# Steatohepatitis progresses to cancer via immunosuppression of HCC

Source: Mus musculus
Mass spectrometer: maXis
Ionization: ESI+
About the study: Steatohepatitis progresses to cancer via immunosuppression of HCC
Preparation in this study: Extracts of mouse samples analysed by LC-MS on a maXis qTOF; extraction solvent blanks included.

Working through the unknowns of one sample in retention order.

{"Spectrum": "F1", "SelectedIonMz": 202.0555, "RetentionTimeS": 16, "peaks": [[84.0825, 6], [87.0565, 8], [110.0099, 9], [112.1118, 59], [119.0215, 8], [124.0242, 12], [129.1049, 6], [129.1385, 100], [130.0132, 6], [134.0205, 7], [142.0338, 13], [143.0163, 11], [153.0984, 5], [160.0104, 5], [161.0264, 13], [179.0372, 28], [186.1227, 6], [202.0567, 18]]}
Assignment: Losses from the precursor: C2H4O2 to 142.0338.

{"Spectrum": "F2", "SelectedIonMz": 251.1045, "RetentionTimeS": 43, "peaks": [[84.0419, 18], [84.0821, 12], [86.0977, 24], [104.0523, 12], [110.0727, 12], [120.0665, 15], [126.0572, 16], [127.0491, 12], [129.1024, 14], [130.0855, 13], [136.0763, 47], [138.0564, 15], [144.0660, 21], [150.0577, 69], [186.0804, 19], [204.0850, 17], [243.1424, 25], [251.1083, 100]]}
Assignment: Low-mass fragments fit 144.0660 C6H10NO3+, 136.0763 C8H10NO+, 129.1024 C6H13N2O+.

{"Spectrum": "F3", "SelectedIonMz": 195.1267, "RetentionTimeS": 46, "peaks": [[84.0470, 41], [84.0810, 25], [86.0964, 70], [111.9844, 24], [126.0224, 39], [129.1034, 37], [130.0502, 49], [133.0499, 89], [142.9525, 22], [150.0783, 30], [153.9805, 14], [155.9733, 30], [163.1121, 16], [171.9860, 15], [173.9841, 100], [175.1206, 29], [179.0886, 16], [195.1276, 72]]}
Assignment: Losses from the precursor: HF to 175.1206. Low-mass fragments fit 163.1121 C11H15O+, 86.0964 C5H12N+.

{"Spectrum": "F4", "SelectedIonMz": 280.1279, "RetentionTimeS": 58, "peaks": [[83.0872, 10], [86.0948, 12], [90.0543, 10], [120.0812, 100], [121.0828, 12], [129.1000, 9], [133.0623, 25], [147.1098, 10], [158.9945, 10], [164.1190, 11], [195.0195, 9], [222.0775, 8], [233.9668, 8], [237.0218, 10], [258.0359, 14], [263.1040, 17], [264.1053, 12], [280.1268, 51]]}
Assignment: Ion formula probably C13H18N3O4+. Class: Carboxylic acids and derivatives. Confidence 0.58.
Peak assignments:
90.0543 C3H8NO2+
120.0812 C8H10N+
133.0623 C7H7N3+•
164.1190 C11H16O+•
280.1268 C13H18N3O4+ (precursor)
Candidates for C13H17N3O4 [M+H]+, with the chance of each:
Phe-Asn, NC(=O)CC(NC(=O)C(N)Cc1ccccc1)C(=O)O: 0.14
not listed: 0.86

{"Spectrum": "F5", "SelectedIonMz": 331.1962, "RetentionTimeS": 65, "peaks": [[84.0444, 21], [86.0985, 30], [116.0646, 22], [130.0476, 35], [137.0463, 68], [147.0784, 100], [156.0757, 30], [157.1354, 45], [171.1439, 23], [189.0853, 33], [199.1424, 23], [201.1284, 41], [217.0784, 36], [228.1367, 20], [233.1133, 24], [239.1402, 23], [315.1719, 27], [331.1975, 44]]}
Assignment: Low-mass fragments fit 156.0757 C6H10N3O2+, 84.0444 C4H6NO+.

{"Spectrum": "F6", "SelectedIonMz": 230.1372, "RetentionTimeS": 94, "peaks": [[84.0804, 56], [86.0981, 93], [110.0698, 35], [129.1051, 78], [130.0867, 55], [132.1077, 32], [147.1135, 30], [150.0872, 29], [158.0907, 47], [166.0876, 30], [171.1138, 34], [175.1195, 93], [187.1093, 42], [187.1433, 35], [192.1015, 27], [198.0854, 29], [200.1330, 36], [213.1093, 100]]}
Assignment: Losses from the precursor: C6H10O4 to 84.0804. Low-mass fragments fit 130.0867 C6H12NO2+, 84.0804 C5H10N+.

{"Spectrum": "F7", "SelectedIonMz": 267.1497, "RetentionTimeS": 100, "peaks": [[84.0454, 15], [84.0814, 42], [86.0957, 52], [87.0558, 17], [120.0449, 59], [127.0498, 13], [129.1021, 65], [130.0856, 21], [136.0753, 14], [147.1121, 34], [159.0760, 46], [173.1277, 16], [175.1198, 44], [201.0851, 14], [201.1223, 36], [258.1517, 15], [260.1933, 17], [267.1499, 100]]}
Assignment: Ranked ion formulas (unconfirmed): C17H19N2O+ 0.13. Low-mass fragments fit 147.1121 C6H15N2O2+, 129.1021 C6H13N2O+, 87.0558 C3H7N2O+, 86.0957 C5H12N+, 84.0814 C5H10N+.

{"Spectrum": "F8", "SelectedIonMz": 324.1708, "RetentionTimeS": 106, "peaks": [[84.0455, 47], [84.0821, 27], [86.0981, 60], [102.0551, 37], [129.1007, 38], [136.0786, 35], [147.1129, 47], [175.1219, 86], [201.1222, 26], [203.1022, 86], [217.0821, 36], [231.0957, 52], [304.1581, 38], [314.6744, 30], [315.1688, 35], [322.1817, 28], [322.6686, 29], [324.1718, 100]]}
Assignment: Low-mass fragments fit 102.0551 C4H8NO2+.

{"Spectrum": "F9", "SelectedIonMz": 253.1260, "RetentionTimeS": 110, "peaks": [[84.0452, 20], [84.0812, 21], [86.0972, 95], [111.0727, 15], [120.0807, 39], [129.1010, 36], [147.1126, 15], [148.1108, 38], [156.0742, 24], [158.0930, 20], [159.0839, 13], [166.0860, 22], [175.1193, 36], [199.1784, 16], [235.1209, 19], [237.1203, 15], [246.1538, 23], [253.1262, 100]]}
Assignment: Low-mass fragments fit 147.1126 C6H15N2O2+, 86.0972 C5H12N+, 84.0812 C5H10N+.

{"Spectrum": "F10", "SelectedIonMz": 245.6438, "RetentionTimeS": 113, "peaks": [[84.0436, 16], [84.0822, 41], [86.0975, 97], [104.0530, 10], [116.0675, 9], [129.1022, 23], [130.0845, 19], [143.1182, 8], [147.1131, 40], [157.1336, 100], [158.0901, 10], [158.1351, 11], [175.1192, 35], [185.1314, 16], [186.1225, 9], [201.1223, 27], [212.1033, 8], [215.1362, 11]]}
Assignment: No confident match or formula.

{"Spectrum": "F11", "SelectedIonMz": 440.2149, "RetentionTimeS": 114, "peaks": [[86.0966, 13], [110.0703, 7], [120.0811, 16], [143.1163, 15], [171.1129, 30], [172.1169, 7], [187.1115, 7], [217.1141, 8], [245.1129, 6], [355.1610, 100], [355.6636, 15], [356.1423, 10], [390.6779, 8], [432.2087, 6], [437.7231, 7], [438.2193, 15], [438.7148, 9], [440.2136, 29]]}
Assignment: Low-mass fragments fit 120.0811 C8H10N+, 110.0703 C5H8N3+, 86.0966 C5H12N+.

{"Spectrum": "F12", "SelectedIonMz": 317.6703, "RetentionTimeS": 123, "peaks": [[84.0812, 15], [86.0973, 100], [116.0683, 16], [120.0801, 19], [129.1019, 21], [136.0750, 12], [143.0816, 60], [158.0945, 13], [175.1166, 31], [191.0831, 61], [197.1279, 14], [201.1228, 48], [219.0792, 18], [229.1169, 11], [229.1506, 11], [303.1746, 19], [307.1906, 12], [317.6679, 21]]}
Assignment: Low-mass fragments fit 84.0812 C5H10N+.

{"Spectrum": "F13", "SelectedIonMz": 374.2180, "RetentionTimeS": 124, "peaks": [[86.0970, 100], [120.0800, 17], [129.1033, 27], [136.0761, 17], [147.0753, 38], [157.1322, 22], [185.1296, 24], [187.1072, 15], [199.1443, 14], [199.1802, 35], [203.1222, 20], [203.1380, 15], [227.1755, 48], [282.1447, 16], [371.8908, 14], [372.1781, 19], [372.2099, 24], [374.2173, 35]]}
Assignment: Low-mass fragments fit 147.0753 C5H11N2O3+, 136.0761 C8H10NO+, 120.0800 C8H10N+, 86.0970 C5H12N+.

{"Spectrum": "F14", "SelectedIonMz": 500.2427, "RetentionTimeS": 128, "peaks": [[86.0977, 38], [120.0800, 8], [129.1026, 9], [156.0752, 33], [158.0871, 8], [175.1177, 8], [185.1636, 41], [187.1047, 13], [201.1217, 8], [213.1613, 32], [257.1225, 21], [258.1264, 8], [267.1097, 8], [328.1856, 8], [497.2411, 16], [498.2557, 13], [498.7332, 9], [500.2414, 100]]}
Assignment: Low-mass fragments fit 129.1026 C6H13N2O+, 120.0800 C8H10N+.

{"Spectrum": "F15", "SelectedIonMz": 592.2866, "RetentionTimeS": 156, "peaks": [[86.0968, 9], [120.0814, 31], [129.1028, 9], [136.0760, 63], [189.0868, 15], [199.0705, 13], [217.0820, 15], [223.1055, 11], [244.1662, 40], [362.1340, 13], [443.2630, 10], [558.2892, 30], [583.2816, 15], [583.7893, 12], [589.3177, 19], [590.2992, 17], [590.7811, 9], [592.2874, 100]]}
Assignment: Low-mass fragments fit 136.0760 C8H10NO+, 129.1028 C6H13N2O+, 120.0814 C8H10N+, 86.0968 C5H12N+.

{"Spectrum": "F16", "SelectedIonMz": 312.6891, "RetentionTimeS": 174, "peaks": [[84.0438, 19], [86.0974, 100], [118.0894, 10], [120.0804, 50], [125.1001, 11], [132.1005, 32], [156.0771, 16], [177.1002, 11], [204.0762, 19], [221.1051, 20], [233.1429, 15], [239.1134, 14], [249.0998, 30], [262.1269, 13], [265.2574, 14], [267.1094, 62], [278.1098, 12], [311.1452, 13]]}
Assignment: Low-mass fragments fit 84.0438 C4H6NO+.

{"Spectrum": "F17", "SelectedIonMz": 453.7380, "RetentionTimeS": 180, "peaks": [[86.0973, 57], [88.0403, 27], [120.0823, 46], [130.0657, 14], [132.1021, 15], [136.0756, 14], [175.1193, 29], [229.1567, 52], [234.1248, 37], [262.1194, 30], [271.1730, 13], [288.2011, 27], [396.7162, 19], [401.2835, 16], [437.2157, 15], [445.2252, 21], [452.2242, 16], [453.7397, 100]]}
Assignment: Low-mass fragments fit 136.0756 C8H10NO+, 132.1021 C6H14NO2+, 130.0657 C9H8N+.

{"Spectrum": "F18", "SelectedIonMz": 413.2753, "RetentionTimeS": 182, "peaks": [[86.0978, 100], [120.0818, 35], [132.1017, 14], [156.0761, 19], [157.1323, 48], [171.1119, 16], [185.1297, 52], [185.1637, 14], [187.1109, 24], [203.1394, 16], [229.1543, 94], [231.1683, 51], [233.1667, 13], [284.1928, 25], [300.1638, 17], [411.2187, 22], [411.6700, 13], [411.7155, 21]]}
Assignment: Ion formula probably C20H37N4O5+.

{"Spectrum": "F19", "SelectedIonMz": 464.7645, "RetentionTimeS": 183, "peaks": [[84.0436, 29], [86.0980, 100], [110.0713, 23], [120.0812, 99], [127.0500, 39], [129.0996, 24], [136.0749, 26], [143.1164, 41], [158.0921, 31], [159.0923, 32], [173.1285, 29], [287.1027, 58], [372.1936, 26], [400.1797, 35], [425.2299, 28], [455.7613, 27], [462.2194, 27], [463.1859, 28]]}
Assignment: Low-mass fragments fit 127.0500 C5H7N2O2+, 120.0812 C8H10N+, 84.0436 C4H6NO+.

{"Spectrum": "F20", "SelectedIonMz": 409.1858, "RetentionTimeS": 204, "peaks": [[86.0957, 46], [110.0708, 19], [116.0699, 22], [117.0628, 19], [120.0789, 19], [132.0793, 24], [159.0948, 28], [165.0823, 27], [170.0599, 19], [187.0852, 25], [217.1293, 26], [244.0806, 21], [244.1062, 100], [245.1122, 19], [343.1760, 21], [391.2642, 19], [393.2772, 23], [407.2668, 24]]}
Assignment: Low-mass fragments fit 116.0699 C5H10NO2+, 110.0708 C5H8N3+, 86.0957 C5H12N+.

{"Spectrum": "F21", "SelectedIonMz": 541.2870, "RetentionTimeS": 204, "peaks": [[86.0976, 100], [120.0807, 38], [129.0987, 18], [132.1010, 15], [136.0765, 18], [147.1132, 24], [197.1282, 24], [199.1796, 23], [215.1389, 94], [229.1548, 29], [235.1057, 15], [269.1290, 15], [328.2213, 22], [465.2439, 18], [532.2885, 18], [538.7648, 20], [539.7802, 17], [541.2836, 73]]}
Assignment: Low-mass fragments fit 120.0807 C8H10N+.

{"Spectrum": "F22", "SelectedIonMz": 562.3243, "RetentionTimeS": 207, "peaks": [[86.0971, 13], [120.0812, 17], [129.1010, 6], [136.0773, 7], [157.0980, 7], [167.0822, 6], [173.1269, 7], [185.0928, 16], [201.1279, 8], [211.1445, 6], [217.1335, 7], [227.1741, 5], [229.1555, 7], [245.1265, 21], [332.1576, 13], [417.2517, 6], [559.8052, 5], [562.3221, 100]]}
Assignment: Ion formula probably C28H44N5O7+. Another ion of the same compound would help confirm this. Confidence 0.65.
Peak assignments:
86.0971 C5H12N+
120.0812 C8H10N+
167.0822 C8H11N2O2+
185.0928 C8H13N2O3+
201.1279 C14H17O+
211.1445 C11H19N2O2+
217.1335 C13H17N2O+
227.1741 C12H23N2O2+
229.1555 C11H21N2O3+
417.2517 C27H33N2O2+
562.3221 C28H44N5O7+ (precursor)

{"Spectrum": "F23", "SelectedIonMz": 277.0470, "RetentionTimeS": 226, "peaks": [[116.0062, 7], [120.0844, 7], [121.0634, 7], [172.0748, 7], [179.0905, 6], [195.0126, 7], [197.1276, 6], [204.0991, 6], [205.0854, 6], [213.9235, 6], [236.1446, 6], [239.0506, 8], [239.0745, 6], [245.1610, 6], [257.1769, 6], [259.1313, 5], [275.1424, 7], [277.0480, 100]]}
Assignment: Ion formula C15H10NaO4+; adduct and structure open. Another ion of the same compound would help confirm this.

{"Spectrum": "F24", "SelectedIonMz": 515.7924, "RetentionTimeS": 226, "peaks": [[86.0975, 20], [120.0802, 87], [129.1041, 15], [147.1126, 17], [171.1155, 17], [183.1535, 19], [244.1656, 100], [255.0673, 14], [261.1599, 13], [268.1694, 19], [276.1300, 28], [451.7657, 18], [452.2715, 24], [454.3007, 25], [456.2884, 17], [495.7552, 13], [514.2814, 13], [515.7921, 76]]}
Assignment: Low-mass fragments fit 147.1126 C6H15N2O2+, 120.0802 C8H10N+.

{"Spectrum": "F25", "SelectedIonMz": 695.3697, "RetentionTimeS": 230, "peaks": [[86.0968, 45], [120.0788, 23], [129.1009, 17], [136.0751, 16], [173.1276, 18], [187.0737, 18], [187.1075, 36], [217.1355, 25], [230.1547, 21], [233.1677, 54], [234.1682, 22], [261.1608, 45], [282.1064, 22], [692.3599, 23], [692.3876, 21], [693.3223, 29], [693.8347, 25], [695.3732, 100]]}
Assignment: Low-mass fragments fit 86.0968 C5H12N+.
